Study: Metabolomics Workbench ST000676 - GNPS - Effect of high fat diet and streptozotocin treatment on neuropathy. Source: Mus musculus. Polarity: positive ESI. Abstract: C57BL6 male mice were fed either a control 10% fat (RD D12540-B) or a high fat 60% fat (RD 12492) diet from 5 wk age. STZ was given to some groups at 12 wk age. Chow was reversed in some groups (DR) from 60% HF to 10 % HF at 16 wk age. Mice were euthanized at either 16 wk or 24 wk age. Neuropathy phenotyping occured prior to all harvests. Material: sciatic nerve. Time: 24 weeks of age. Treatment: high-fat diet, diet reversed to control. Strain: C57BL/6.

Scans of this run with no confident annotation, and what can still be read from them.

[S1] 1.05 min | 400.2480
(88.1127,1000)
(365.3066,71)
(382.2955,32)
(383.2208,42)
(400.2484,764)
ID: Formula candidates: C24H34NO4+, score 0.74. Assuming C24H34NO4+: peaks explained: 383.2208 C24H31O4+, 88.1127 C5H14N+.

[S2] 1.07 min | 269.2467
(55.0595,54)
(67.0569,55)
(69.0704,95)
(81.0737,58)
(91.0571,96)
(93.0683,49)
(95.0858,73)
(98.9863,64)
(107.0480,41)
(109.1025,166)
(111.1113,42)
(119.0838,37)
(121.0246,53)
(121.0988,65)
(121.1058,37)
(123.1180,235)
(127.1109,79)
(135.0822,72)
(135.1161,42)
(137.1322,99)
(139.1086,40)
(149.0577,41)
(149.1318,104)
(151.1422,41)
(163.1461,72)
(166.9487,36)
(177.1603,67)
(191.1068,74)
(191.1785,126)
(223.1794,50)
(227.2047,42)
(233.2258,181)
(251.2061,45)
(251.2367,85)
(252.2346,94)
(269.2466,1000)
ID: Ion formula probably C17H33O2+.

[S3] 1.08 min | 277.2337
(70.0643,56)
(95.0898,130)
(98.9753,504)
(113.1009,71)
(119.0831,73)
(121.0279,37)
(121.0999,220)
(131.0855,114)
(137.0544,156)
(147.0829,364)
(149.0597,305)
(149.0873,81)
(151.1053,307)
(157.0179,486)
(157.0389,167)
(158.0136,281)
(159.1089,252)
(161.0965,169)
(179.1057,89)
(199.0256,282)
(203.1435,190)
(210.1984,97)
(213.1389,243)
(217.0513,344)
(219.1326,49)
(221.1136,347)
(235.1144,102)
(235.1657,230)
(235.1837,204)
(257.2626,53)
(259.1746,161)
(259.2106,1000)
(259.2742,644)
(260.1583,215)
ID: Low-mass fragments fit 70.0643 C4H8N+.

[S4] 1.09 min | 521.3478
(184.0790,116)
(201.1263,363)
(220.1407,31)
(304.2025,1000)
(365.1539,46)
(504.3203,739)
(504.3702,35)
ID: Ion formula probably C31H45N4O3+. Confidence 0.80.
Peak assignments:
201.1263 C14H17O+
304.2025 C17H26N3O2+
504.3203 C31H42N3O3+ (loss of NH3)

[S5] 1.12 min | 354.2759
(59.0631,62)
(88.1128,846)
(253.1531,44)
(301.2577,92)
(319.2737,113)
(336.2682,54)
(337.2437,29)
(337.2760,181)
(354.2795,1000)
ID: Formula candidates: C19H36N3O3+, score 0.15. Low-mass fragments fit 88.1128 C5H14N+.

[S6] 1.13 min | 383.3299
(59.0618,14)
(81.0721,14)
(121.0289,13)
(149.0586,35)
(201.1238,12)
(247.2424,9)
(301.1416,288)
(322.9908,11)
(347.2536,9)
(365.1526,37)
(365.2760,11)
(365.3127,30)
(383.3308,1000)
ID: Ion formula probably C27H43O+. This spectrum alone may not be enough to confirm it.

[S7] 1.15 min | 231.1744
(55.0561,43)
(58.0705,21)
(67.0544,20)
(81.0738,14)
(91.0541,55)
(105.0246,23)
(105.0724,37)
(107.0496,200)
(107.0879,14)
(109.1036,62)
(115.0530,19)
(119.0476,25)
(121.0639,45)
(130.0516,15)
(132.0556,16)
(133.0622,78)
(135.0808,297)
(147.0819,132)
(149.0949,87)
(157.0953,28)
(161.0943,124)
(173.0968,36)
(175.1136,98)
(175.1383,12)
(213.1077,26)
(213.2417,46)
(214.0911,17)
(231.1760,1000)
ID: Low-mass fragments fit 135.0808 C9H11O+, 107.0496 C7H7O+, 91.0541 C7H7+, 67.0544 C5H7+. Often a marker: 91.0541 (benzyl or tropylium); isomers are possible.

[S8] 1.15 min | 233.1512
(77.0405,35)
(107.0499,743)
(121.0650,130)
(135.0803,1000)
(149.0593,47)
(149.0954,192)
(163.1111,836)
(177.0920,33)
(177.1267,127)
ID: Formula candidates: C13H22NaO2+, score 0.26.

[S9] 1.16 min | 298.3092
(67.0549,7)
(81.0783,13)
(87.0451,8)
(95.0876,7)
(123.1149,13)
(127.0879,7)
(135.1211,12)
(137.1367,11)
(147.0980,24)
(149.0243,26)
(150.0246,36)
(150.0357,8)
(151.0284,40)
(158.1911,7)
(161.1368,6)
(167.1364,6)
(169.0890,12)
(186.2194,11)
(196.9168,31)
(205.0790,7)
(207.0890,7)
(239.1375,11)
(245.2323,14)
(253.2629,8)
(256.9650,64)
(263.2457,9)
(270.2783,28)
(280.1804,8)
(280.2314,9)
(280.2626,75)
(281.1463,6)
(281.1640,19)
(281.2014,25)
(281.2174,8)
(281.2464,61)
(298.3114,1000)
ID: Ion formula probably C19H40NO+.

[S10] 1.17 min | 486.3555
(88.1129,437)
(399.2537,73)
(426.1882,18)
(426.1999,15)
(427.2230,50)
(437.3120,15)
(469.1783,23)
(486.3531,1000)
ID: Formula candidates: C30H48NO4+, score 0.19. Low-mass fragments fit 88.1129 C5H14N+.

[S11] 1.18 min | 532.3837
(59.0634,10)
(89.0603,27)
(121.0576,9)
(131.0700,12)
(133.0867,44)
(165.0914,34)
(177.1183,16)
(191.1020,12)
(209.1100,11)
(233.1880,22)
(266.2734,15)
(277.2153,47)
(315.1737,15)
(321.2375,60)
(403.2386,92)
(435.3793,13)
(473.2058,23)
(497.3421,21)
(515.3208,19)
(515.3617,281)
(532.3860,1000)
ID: Ion formula C28H54NO8+; adduct and structure open. A better scan would help confirm this.

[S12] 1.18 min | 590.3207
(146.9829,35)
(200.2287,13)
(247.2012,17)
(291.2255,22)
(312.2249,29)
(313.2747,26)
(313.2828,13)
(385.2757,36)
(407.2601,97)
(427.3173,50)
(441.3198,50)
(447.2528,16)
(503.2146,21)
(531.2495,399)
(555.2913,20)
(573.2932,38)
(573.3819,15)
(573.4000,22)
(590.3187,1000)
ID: A weak lead: LPC 22:6, C30H50NO7P, [M+Na]+. Confidence 0.59.
Peak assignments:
313.2747 C19H37O3+
503.2146 C25H37NaO7P+ (loss of C5H13N)
531.2495 C27H41NaO7P+ (loss of C3H9N)
573.2932 C30H47NaO7P+ (loss of NH3)
590.3187 C30H50NNaO7P+ (precursor)

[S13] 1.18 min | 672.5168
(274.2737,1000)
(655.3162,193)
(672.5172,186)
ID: Formula candidates: C41H70NO6+, score 0.11.

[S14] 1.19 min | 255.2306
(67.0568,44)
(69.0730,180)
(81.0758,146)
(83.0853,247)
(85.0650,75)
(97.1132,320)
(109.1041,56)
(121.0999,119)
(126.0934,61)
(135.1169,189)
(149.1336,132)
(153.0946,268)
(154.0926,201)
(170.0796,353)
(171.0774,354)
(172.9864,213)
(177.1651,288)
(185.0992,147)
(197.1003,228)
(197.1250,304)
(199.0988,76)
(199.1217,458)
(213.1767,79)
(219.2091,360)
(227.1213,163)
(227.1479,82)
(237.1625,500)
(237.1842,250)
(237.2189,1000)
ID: Neutral losses: H2O to 237.2189, 2 H2O to 219.2091. Low-mass fragments fit 85.0650 C5H9O+, 83.0853 C6H11+.

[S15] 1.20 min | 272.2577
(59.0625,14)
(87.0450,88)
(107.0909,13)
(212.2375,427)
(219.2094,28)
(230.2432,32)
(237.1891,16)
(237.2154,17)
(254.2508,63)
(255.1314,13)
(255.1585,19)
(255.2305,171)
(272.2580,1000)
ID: Ion formula C16H34NO2+; adduct and structure open. A better scan would help confirm this. Confidence 0.91.
Peak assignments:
212.2375 C14H30N+ (loss of C2H4O2)
219.2094 C16H27+ (loss of 2 H2O + NH3)
255.2305 C16H31O2+ (loss of NH3)
272.2580 C16H34NO2+ (precursor)

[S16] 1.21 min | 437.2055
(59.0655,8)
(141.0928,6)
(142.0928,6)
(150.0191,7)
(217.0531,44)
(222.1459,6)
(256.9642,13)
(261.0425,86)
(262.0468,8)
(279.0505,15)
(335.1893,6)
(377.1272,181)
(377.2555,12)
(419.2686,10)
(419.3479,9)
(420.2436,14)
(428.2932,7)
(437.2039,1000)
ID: Formula candidates: C25H29N2O5+, score 0.10.
